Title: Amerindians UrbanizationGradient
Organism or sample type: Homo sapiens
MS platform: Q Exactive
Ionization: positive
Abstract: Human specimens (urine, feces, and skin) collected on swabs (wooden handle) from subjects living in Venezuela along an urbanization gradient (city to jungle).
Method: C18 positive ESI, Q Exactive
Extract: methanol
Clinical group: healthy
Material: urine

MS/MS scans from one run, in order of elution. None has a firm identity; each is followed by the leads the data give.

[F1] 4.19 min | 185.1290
83.0857|6 <C6H11+>, 84.9598|9, 98.0601|6 <C5H8NO+ (loss of C4H9NO)>, 100.0757|7 <C5H10NO+ (loss of C4H7NO)>, 109.0649|5 <C7H9O+ (loss of C2H8N2O)>, 125.1074|25 <C7H13N2+ (loss of C2H4O2)>, 126.0914|100 <C7H12NO+ (loss of C2H5NO)>, 143.1180|13 <C7H15N2O+ (loss of C2H2O)>, 185.1287|20 <C9H17N2O2+ (precursor)>
Call: C9H17N2O2+; most likely C9H16N2O2 as [M+H]+. No structure assigned. Estimated probability 0.79.
Structure candidates for C9H16N2O2 [M+H]+, most likely first: N-[3-(2-oxopyrrolidin-1-yl)propyl]acetamide, CC(=O)NCCCN1CCCC1=O (0.35); none of these (0.65)

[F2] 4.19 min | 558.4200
57.0340|7 <C3H5O+>, 59.0496|100 <C3H7O+>, 85.0286|11 <C4H5O2+>, 115.0754|5 <C6H11O2+>, 117.0911|35 <C6H13O2+>, 175.1331|13 <C9H19O3+>, 233.1744|6 <C12H25O4+>, 447.3468|4
Call: Likely PPG (9), CC(O)COC(C)COC(C)COC(C)COC(C)COC(C)COC(C)COC(C)COC(C)CO (C27H56O10, [M+NH4]+). Likely class: Organooxygen compounds. Estimated probability 0.88.
Structure candidates for C27H56O10 [M+NH4]+, most likely first: PPG (9), CC(O)COC(C)COC(C)COC(C)COC(C)COC(C)COC(C)COC(C)COC(C)CO (0.88); none of these (0.12)

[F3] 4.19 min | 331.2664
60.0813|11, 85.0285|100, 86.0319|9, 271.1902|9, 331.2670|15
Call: Probably CAR 11:0, C18H35NO4, as [M+H]+. The selected precursor is its M+1 isotope peak. Estimated probability 0.77.

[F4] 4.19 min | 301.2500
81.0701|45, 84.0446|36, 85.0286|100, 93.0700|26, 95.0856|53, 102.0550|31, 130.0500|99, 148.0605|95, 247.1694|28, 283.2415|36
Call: Small ions: 130.0500 C5H8NO3+, 102.0550 C4H8NO2+, 95.0856 C7H11+, 93.0700 C7H9+, 85.0286 C4H5O2+, 84.0446 C4H6NO+, 81.0701 C6H9+. Often a marker: 84.0446 (glutamate or glutamine fragment); isomers are possible.

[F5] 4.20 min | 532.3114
60.0813|11 <C3H10N+>, 83.0857|8 <C6H11+>, 85.0286|100 <C4H5O2+>, 97.1012|11 <C7H13+>, 130.0500|6 <C5H8NO3+>, 177.1639|6 <C13H21+>, 195.1741|5 <C13H23O+>, 297.2056|13 <C17H29O4+>, 356.2799|64 <C20H38NO4+>, 532.3120|30 <C26H46NO10+ (precursor)>
Call: Tentative composition C26H46NO10+. Estimated probability 0.74.

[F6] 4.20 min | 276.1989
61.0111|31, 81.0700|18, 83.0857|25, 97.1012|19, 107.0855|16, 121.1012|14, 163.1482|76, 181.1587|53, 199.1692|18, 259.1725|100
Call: Neutral losses: NH3 to 259.1725. Ranked ion formulas (unconfirmed): C14H30NO2S+ (100% of fragment height). The first would be C14H29NO2S as [M+H]+. Under C14H30NO2S+: main product ions: 259.1725 C14H27O2S+, 199.1692 C12H23O2+, 181.1587 C12H21O+, 163.1482 C12H19+, 121.1012 C9H13+, 107.0855 C8H11+, 97.1012 C7H13+, 83.0857 C6H11+, 81.0700 C6H9+, 61.0111 C2H5S+.

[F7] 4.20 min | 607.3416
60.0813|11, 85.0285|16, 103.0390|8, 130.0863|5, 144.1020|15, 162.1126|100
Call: Small ions: 103.0390 C4H7O3+, 85.0285 C4H5O2+, 60.0813 C3H10N+. Often a marker: 85.0285 (the acylcarnitine marker); isomers are possible. Ranked ion formulas (unconfirmed): C28H51N2O12+ (97% of fragment height).

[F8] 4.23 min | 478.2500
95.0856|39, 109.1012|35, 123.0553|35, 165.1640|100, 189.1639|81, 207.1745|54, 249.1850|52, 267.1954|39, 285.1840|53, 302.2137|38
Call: Small ions: 165.1640 C12H21+, 109.1012 C8H13+, 95.0856 C7H11+.

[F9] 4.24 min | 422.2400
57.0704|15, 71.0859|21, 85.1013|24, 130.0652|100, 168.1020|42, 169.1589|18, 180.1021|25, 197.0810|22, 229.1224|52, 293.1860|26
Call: Small ions: 169.1589 C11H21O+, 130.0652 C9H8N+, 85.1013 C6H13+, 71.0859 C5H11+, 57.0704 C4H9+. Often a marker: 130.0652 (indole methylene); isomers are possible. Ranked ion formulas (unconfirmed): C19H36NO9+ (94% of fragment height).

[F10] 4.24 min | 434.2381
76.0396|22, 81.0701|23 <C6H9+>, 93.0699|16 <C7H9+>, 95.0856|16 <C7H11+>, 107.0855|15 <C8H11+>, 121.1012|24 <C9H13+>, 163.1483|100 <C12H19+>, 181.1587|38 <C12H21O+>, 223.1694|26 <C14H23O2+>, 416.3161|21
Call: Tentative composition C20H36NO9+. Estimated probability 0.76.

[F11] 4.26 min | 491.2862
67.0546|26 <C5H7+>, 81.0701|47 <C6H9+>, 93.0699|18 <C7H9+>, 95.0855|46 <C7H11+>, 109.1012|32 <C8H13+>, 121.1011|25 <C9H13+>, 123.1169|20 <C9H15+>, 135.1167|17 <C10H15+>, 261.2208|18 <C18H29O+>, 279.2315|100 <C18H31O2+>
Call: C24H43O10+; most likely C24H42O10 as [M+H]+. No structure assigned. Likely class: Fatty Acyls. Estimated probability 0.87.
Structure candidates for C24H42O10 [M+H]+, most likely first: 9-Hydroxy-10-O-glucuronoside-12Z-octadecenoate, CCCCCC=CCC(OC1OC(C(=O)O)C(O)C(O)C1O)C(O)CCCCCCCC(=O)O (0.10); 12-Hydroxy-13-O-glucuronoside-octadec-9Z-enoate, CCCCCC(O)C(CC=CCCCCCCCC(=O)O)OC1OC(C(=O)O)C(O)C(O)C1O (0.08); 12-O-Glucuronoside-13-hydroxyoctadec-9Z-enoate, CCCCCC(OC1OC(C(=O)O)C(O)C(O)C1O)C(O)CC=CCCCCCCCC(=O)O (0.08); none of these (0.74)

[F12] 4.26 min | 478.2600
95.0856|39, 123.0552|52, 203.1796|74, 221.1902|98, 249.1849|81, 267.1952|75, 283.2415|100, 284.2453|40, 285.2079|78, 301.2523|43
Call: Small ions: 95.0856 C7H11+.

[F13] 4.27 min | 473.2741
67.0546|59 <C5H7+>, 69.0702|30 <C5H9+>, 81.0700|94 <C6H9+>, 93.0699|40 <C7H9+>, 95.0856|80 <C7H11+>, 109.1013|52 <C8H13+>, 121.1012|55 <C9H13+>, 123.1169|30 <C9H15+>, 139.1117|39 <C9H15O+>, 279.2314|100 <C18H31O2+>
Call: Tentative composition C24H41O9+. Estimated probability 0.64.

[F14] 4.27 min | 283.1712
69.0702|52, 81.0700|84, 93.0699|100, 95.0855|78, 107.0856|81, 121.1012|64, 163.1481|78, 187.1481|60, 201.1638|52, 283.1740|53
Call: Small ions: 163.1481 C12H19+, 121.1012 C9H13+, 107.0856 C8H11+, 95.0855 C7H11+, 93.0699 C7H9+, 81.0700 C6H9+, 69.0702 C5H9+. Ranked ion formulas (unconfirmed): C16H27O2S+ (100% of fragment height).

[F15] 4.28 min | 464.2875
69.0702|65 <C5H9+>, 81.0701|50 <C6H9+>, 83.0858|46 <C6H11+>, 95.0856|55 <C7H11+>, 97.1013|57 <C7H13+>, 133.1012|44 <C10H13+>, 147.1169|44 <C11H15+>, 217.1953|87 <C16H25+>, 235.2057|100 <C16H27O+>, 289.1771|54
Call: Tentative composition C22H42NO9+.

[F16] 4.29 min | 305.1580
57.0704|6 <C4H9+>, 113.0597|10 <C6H9O2+>, 129.0182|100 <C5H5O4+>, 139.0026|24, 147.0288|10 <C5H7O5+>, 157.0133|61 <C6H5O5+>, 185.0809|30 <C9H13O4+>
Call: Tentatively 5-butoxy-3-butoxycarbonyl-3-hydroxy-5-oxopentanoic acid, CCCCOC(=O)CC(O)(CC(=O)O)C(=O)OCCCC or a related isomer (C14H24O7, [M+H]+). Likely class: Carboxylic acids and derivatives. Estimated probability 0.52.
Structure candidates for C14H24O7 [M+H]+, most likely first: 5-butoxy-3-butoxycarbonyl-3-hydroxy-5-oxopentanoic acid, CCCCOC(=O)CC(O)(CC(=O)O)C(=O)OCCCC (0.36); 1,3-Dibutyl citrate, CCCCOC(=O)CC(O)(CC(=O)OCCCC)C(=O)O (0.22); CCCCOC(=O)CC(O)(CC(=O)OCC)C(=O)OCC (0.03); none of these (0.39)

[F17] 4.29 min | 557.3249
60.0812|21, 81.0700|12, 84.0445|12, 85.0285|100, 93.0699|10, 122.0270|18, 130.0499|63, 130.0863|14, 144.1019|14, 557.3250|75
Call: Small ions: 130.0499 C5H8NO3+, 93.0699 C7H9+, 85.0285 C4H5O2+, 84.0445 C4H6NO+, 81.0700 C6H9+, 60.0812 C3H10N+. Often a marker: 85.0285 (the acylcarnitine marker); isomers are possible. Ranked ion formulas (unconfirmed): C28H49N2O7S+ (100% of fragment height).

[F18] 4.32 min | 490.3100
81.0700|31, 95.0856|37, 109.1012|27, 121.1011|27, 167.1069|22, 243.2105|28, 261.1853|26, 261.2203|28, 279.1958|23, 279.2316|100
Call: Small ions: 121.1011 C9H13+, 109.1012 C8H13+, 95.0856 C7H11+, 81.0700 C6H9+.

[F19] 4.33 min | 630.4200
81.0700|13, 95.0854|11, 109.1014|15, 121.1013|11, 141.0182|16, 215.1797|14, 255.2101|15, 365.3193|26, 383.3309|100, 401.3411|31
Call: C33H60NO10+; most likely C33H56O10 as [M+NH4]+. No structure assigned.

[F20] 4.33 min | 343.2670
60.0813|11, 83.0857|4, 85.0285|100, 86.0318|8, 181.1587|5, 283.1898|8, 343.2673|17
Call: The ion is C19H36NO4+. Likely class: Fatty Acyls. The selected precursor is its M+1 isotope peak. Estimated probability 0.96.

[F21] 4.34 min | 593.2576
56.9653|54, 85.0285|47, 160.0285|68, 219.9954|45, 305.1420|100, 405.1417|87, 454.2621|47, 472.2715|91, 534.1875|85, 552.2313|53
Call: Small ions: 85.0285 C4H5O2+.

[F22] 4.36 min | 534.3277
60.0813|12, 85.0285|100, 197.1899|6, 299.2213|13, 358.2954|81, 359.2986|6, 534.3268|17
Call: Neutral losses: C6H8O6 to 358.2954. Ranked ion formulas (unconfirmed): C26H48NO10+ (89% of fragment height). Under C26H48NO10+: assigned ions: 358.2954 C20H40NO4+, 299.2213 C17H31O4+, 197.1899 C13H25O+, 85.0285 C4H5O2+.

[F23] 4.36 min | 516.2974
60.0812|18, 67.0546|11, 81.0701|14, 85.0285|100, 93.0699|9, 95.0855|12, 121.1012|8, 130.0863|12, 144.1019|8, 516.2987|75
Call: Small ions: 121.1012 C9H13+, 95.0855 C7H11+, 93.0699 C7H9+, 85.0285 C4H5O2+, 81.0701 C6H9+, 67.0546 C5H7+, 60.0812 C3H10N+. Often a marker: 85.0285 (the acylcarnitine marker); isomers are possible. Ranked ion formulas (unconfirmed): C26H46NO7S+ (100% of fragment height); C29H42NO7+ (100% of fragment height).

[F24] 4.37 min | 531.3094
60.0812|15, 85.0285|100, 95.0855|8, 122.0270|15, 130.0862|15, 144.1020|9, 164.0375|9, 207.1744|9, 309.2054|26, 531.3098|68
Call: Small ions: 95.0855 C7H11+, 85.0285 C4H5O2+, 60.0812 C3H10N+. Often a marker: 85.0285 (the acylcarnitine marker); isomers are possible. Ranked ion formulas (unconfirmed): C26H47N2O7S+ (100% of fragment height).

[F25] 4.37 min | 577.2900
107.0105|4 <C4H4NaO2+>, 144.1020|8 <C7H14NO2+>, 152.0318|10 <C5H7NNaO3+>, 166.0840|29 <C7H13NNaO2+>, 186.0195|28, 430.2029|5 <C22H33NNaO4S+>, 434.1976|26, 518.2184|100 <C25H37NNaO7S+ (loss of C3H9N)>, 519.2205|10
Call: Tentative composition C28H46N2NaO7S+. Estimated probability 0.57.

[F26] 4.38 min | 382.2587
60.0813|22 <C3H10N+>, 67.0546|11 <C5H7+>, 81.0700|19 <C6H9+>, 85.0285|26 <C4H5O2+>, 87.0442|16 <C4H7O2+>, 95.0856|32 <C7H11+>, 144.1020|10 <C7H14NO2+>, 162.1126|19 <C7H16NO3+>, 179.1431|83 <C12H19O+>, 382.2588|100 <C21H36NO5+ (precursor)>
Call: C21H36NO5+; most likely C21H35NO5 as [M+H]+. No structure assigned. Likely class: Fatty Acyls. Estimated probability 0.76.

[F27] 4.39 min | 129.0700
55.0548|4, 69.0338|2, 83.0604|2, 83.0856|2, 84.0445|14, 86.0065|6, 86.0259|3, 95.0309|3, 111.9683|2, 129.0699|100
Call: Tentative composition C10H9+.

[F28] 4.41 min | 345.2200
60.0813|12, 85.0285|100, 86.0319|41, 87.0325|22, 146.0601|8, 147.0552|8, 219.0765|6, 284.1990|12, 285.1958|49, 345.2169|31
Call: Small ions: 85.0285 C4H5O2+, 60.0813 C3H10N+. Often a marker: 85.0285 (the acylcarnitine marker); isomers are possible.

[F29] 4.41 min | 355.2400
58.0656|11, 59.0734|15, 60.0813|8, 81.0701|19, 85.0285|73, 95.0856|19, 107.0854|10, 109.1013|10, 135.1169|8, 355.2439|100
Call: Small ions: 135.1169 C10H15+, 109.1013 C8H13+, 107.0854 C8H11+, 95.0856 C7H11+, 85.0285 C4H5O2+, 81.0701 C6H9+, 60.0813 C3H10N+, 58.0656 C3H8N+. Often a marker: 85.0285 (the acylcarnitine marker); isomers are possible.

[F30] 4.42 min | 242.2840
57.0704|45 <C4H9+>, 69.0702|7 <C5H9+>, 71.0858|33 <C5H11+>, 81.0700|6, 85.1013|19 <C6H13+>, 95.0858|8, 130.0500|9, 161.0962|7, 207.1018|6, 242.2843|100 <C16H36N+ (precursor)>
Call: The ion is C16H36N+. Likely class: Organonitrogen compounds. A better scan would help confirm this. Estimated probability 0.98.
